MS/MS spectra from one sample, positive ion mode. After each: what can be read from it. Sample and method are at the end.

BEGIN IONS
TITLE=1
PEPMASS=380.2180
249.161 7 C14H21N2O2+ (C5H9NO3 lost)
247.144 2
219.150 21 C13H19N2O+ (C6H11NO4 lost)
144.068 3
137.078 5
136.076 55 C8H10NO+
134.081 12 C5H12NO3+
133.064 2
129.104 3
121.085 8
120.081 100 C8H10N+
119.049 5 C8H7O+
116.072 3
86.097 9 C5H12N+
84.082 3
72.082 7 C4H10N+
END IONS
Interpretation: Tentative composition C19H30N3O5+. This ion alone may not settle the call. Retention 195 s.

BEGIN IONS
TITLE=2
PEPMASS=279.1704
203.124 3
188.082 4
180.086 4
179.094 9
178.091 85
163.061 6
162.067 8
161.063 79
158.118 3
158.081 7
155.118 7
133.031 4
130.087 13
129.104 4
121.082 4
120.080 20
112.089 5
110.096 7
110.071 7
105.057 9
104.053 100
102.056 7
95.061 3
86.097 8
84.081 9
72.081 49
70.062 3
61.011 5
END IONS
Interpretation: Composition C15H23N2O3+; not identified further. This scan alone may not settle the call. Some main peaks are unassigned, so the spectrum may be mixed. Retention 197 s.

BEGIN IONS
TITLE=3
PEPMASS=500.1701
497.246 3
308.090 7 C10H18N3O6S+ (C11H12O3 lost)
233.059 7
211.145 2
201.124 3
194.090 3
193.086 29 C11H13O3+
183.150 5 C10H19N2O+
179.049 16
162.063 11
162.023 10 C5H8NO3S+
161.060 100 C10H9O2+
143.058 3
134.068 4
133.065 26 C9H9O+
130.049 3
129.101 2
120.081 2
115.054 2
105.069 9 C8H9+
86.096 2
76.022 2
END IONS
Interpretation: Tentatively S-sinapylglutathione, COc1cc(C=CCSCC(NC(=O)CCC(N)C(=O)O)C(=O)NCC(=O)O)cc(OC)c1O or a related isomer (C21H29N3O9S, [M+H]+). Class: Carboxylic acids and derivatives. Retention 198 s.
Candidates for C21H29N3O9S [M+H]+, with the chance of each: S-sinapylglutathione, COc1cc(C=CCSCC(NC(=O)CCC(N)C(=O)O)C(=O)NCC(=O)O)cc(OC)c1O 43% | sinapyl-glutathione, COc1cc(C=CCNC(CCC(=O)NC(CS)C(=O)NCC(=O)O)C(=O)O)cc(OC)c1O 6% | not listed 51%

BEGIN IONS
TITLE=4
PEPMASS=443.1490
251.070 6
234.044 2
194.090 3
193.086 23 C11H13O3+
162.064 11
161.060 100 C10H9O2+
143.060 3
134.068 3
133.065 30 C9H9O+
130.050 4
122.027 4 C3H8NO2S+
115.054 2
105.070 10 C8H9+
END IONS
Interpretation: C19H27N2O8S+; most likely C19H26N2O8S as [M+H]+. No structure assigned. Class: Carboxylic acids and derivatives. Retention 199 s.
Candidates for C19H26N2O8S [M+H]+, with the chance of each: N-gamma-glutamyl-S-sinapyl-cysteine, COc1cc(C=CCSCC(NC(=O)CCC(N)C(=O)O)C(=O)O)cc(OC)c1O 27% | not listed 73%

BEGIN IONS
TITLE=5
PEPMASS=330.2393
217.156 9 C10H21N2O3+ (C6H11NO lost)
199.181 12 C11H23N2O+ (C5H9NO3 lost)
186.168 2
185.166 18 C10H21N2O+ (C6H11NO3 lost)
159.113 6 C7H15N2O2+ (C9H17NO2 lost)
149.060 3
146.116 4
136.076 2
129.103 3
120.081 7 C8H10N+
118.087 5 C5H12NO2+
114.091 2
110.072 3
87.100 5
86.097 100 C5H12N+
84.080 3
72.081 10 C4H10N+
69.069 2
END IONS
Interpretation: C16H32N3O4+; most likely C16H31N3O4 as [M+H]+. No structure assigned. Retention 201 s.
Candidates for C16H31N3O4 [M+H]+, with the chance of each: Leu-Val-Val, CC(C)CC(N)C(=O)NC(C(=O)NC(C(=O)O)C(C)C)C(C)C 11% | Ile-Val-Val, CCC(C)C(N)C(=O)NC(C(=O)NC(C(=O)O)C(C)C)C(C)C 5% | Val-Ile-Val, CCC(C)C(NC(=O)C(N)C(C)C)C(=O)NC(C(=O)O)C(C)C 5% | Val-Leu-Val, CC(C)CC(NC(=O)C(N)C(C)C)C(=O)NC(C(=O)O)C(C)C 3% | not listed 76%

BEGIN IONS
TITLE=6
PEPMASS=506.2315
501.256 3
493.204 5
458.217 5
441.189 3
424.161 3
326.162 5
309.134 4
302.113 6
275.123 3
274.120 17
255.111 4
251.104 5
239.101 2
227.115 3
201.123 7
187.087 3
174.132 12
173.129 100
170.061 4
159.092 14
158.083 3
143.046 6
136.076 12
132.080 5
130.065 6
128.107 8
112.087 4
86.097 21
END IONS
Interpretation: Small ions: 173.129 C8H17N2O2+, 159.092 C10H11N2+, 143.046 C5H7N2O3+, 136.076 C8H10NO+, 132.080 C9H10N+, 130.065 C9H8N+, 86.097 C5H12N+. No formula scored well. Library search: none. Retention 201 s.

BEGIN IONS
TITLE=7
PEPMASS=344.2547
231.170 13 C11H23N2O3+ (C6H11NO lost)
230.159 6
229.155 30 C11H21N2O3+ (C6H13NO lost)
218.096 5
213.160 6 C11H21N2O2+ (C6H13NO2 lost)
201.124 11 C9H17N2O3+ (C8H17NO lost)
187.073 4 C7H11N2O4+ (C10H23N lost)
185.166 46 C10H21N2O+ (C7H13NO3 lost)
183.149 9 C10H19N2O+ (C7H15NO3 lost)
183.114 5 C9H15N2O2+ (C8H19NO2 lost)
161.064 4
160.134 30 C8H18NO2+ (C9H16N2O2 lost)
159.077 27 C6H11N2O3+ (C11H23NO lost)
156.077 4
141.066 16 C6H9N2O2+
136.076 11 C8H10NO+
132.103 9
129.104 4
124.041 5
120.081 13 C8H10N+
114.056 4 C5H8NO2+
110.073 10
102.054 7
99.055 5 C4H7N2O+
86.097 100 C5H12N+
84.080 6
72.081 15 C4H10N+
70.066 12 C4H8N+
END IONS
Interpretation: Tentative composition C17H34N3O4+. Retention 201 s.
Candidates for C17H33N3O4 [M+H]+, with the chance of each: Leu-Val-Ile, CCC(C)C(NC(=O)C(NC(=O)C(N)CC(C)C)C(C)C)C(=O)O 7% | Ile-Val-Leu, CCC(C)C(N)C(=O)NC(C(=O)NC(CC(C)C)C(=O)O)C(C)C 7% | Leu-Val-Leu, CC(C)CC(N)C(=O)NC(C(=O)NC(CC(C)C)C(=O)O)C(C)C 5% | not listed 81%

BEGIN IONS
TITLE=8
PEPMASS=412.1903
314.211 3
282.152 3
281.151 9
268.122 5
267.117 40 C13H19N2O2S+ (C6H11NO3 lost)
267.069 3
223.100 6
222.095 43 C12H16NOS+ (C7H14N2O4 lost)
211.148 3
183.148 10
174.092 11 C11H12NO+
158.082 5 C7H12NO3+
148.075 5 C9H10NO+
146.060 8 C9H8NO+
141.103 3
137.079 7
136.076 100 C8H10NO+
131.049 6 C9H7O+
129.102 6 C6H13N2O+
121.064 8 C8H9O+
120.079 7
119.050 3
118.085 6 C5H12NO2+
110.071 3
104.053 18 C4H10NS+
86.096 9 C5H12N+
84.043 3
70.065 6 C4H8N+
END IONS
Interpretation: Tentatively Met-Tyr-Val, CSCCC(N)C(=O)NC(Cc1ccc(O)cc1)C(=O)NC(C(=O)O)C(C)C or a related isomer (C19H29N3O5S, [M+H]+). Retention 202 s.
Candidates for C19H29N3O5S [M+H]+, with the chance of each: Met-Tyr-Val, CSCCC(N)C(=O)NC(Cc1ccc(O)cc1)C(=O)NC(C(=O)O)C(C)C 70% | not listed 30%

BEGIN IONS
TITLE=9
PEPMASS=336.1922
192.121 2
191.118 18 C11H15N2O+ (C6H11NO3 lost)
170.061 3
159.093 2
157.135 4
143.117 4
129.104 4
121.083 7
120.081 100 C8H10N+
118.085 3
110.070 2
104.056 2
86.096 9 C5H12N+
84.080 3
END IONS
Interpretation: Tentatively Phe-Ile-Gly, CCC(C)C(NC(=O)C(N)Cc1ccccc1)C(=O)NCC(=O)O or a related isomer (C17H25N3O4, [M+H]+). Retention 204 s.
Candidates for C17H25N3O4 [M+H]+, with the chance of each: Phe-Leu-Gly, CC(C)CC(NC(=O)C(N)Cc1ccccc1)C(=O)NCC(=O)O 11% | Phe-Ile-Gly, CCC(C)C(NC(=O)C(N)Cc1ccccc1)C(=O)NCC(=O)O 10% | not listed 79%

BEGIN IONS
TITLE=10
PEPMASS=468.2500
468.250 53 C26H34N3O5+ precursor
322.217 25 C22H28NO+ (C4H6N2O4 lost)
292.203 22 C16H26N3O2+ (C10H8O3 lost)
281.151 10 C14H21N2O4+ (C12H13NO lost)
248.127 13
235.109 11
234.114 21 C13H16NO3+
229.156 45
215.138 6
210.113 7 C11H16NO3+
205.105 14
204.103 89 C12H14NO2+
203.121 5
188.072 7 C11H10NO2+
178.056 12
177.055 100 C10H9O3+
159.092 14 C10H11N2+
157.132 8
147.044 65 C9H7O2+
145.029 25 C9H5O2+
137.078 6
136.077 49 C8H10NO+
121.082 6
120.080 46 C8H10N+
119.050 10 C8H7O+
116.072 6 C5H10NO2+
86.096 11 C5H12N+
70.065 8 C4H8N+
END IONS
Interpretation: Tentatively COc1cc(C=CC(=O)NCCCCNCCCNC(=O)C=Cc2ccc(O)cc2)ccc1O or a related isomer (C26H33N3O5, [M+H]+). Retention 209 s.
Candidates for C26H33N3O5 [M+H]+, with the chance of each: COc1cc(C=CC(=O)NCCCCNCCCNC(=O)C=Cc2ccc(O)cc2)ccc1O 6% | COc1cc(C=CC(=O)NCCCNCCCCNC(=O)C=Cc2ccc(O)cc2)ccc1O 5% | COc1cc(C=CC(=O)N(CCCCN)CCCNC(=O)C=Cc2ccc(O)cc2)ccc1O 4% | COc1cc(C=CC(=O)N(CCCN)CCCCNC(=O)C=Cc2ccc(O)cc2)ccc1O 4% | COc1cc(C=CC(=O)NCCCN(CCCCN)C(=O)C=Cc2ccc(O)cc2)ccc1O 3% | not listed 78%

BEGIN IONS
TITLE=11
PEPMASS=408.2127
277.120 6
249.160 5 C14H21N2O2+ (C6H9NO4 lost)
249.123 13 C13H17N2O3+ (C7H13NO3 lost)
247.133 7 C15H19O3+ (C5H11N3O3 lost)
246.118 6
243.135 14 C11H19N2O4+ (C9H11NO2 lost)
233.135 5
197.129 11 C10H17N2O2+
163.077 5 C10H11O2+
159.093 17
158.082 7 C7H12NO3+
143.119 4 C7H15N2O+
136.075 36 C8H10NO+
132.101 6
132.078 6
131.050 42 C9H7O+
130.066 15 C9H8N+
129.103 10 C6H13N2O+
121.084 7
120.081 100 C8H10N+
103.055 16 C8H7+
102.056 4 C4H8NO2+
86.097 14 C5H12N+
84.045 8 C4H6NO+
70.067 6
END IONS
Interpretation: Tentatively Phe-Ile-Glu, CCC(C)C(NC(=O)C(N)Cc1ccccc1)C(=O)NC(CCC(=O)O)C(=O)O or a related isomer (C20H29N3O6, [M+H]+). Retention 213 s.

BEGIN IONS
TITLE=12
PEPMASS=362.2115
251.142 9 C10H23N2O3S+ (C6H9NO lost)
233.165 10 C14H21N2O+ (C2H11NO3S lost)
187.146 3
185.128 2
180.085 3
178.091 16
173.129 2
161.064 12 C7H13O2S+
157.134 19 C8H17N2O+
143.117 3
136.075 2
130.083 2
129.102 5 C6H13N2O+
121.082 5
120.081 100 C8H10N+
110.070 2
104.072 3
104.052 10 C4H10NS+
103.055 6 C8H7+
87.100 3
86.097 41 C5H12N+
84.080 2
END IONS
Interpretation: C16H32N3O4S+; most likely C16H31N3O4S as [M+H]+. No structure assigned. This scan alone may not settle the call. Retention 219 s.

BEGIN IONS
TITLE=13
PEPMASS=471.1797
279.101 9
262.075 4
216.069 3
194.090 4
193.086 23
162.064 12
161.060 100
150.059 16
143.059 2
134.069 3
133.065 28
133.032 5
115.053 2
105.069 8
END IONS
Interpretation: Small ions: 105.069 C8H9+. Tentative formulas, best first: C21H31N2O8S+ (90% of fragment height). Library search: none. Retention 228 s.

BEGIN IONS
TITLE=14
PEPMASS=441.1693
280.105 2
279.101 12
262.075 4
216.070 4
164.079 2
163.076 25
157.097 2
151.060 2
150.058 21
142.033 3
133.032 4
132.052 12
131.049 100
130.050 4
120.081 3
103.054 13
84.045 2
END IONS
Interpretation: Small ions: 103.054 C8H7+. No formula scored well. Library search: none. Retention 230 s.

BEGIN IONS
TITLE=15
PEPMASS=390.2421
285.171 6
277.155 7
275.163 6
257.186 7 C13H25N2O3+ (C5H11NOS lost)
213.160 11 C11H21N2O2+ (C7H15NO2S lost)
203.119 6 C12H15N2O+ (C6H21NO3S lost)
202.126 6
201.125 31
200.139 10 C9H18N3O2+ (C9H18O2S lost)
186.172 9
185.165 76 C10H21N2O+
183.114 9 C9H15N2O2+
180.085 11
179.088 9 C11H15S+
178.090 90 C7H16NO2S+
166.086 9 C9H12NO2+
161.139 10
161.064 34 C7H13O2S+
160.134 23 C8H18NO2+
155.116 12
141.100 13
130.085 6
120.080 23 C8H10N+
104.053 36 C4H10NS+
87.101 9
86.097 100 C5H12N+
72.081 16 C4H10N+
70.066 7
END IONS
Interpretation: Tentative composition C18H36N3O4S+. Retention 237 s.

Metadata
Source given for the study: food metagenome
Acquired on: maXis
Preparation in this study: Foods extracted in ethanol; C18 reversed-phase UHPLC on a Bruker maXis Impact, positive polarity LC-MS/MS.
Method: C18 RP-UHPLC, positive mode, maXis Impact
Material: food
Extract: ethanol
Dose: 10x dilution
Project: FOOD Project - Plate 1
Repository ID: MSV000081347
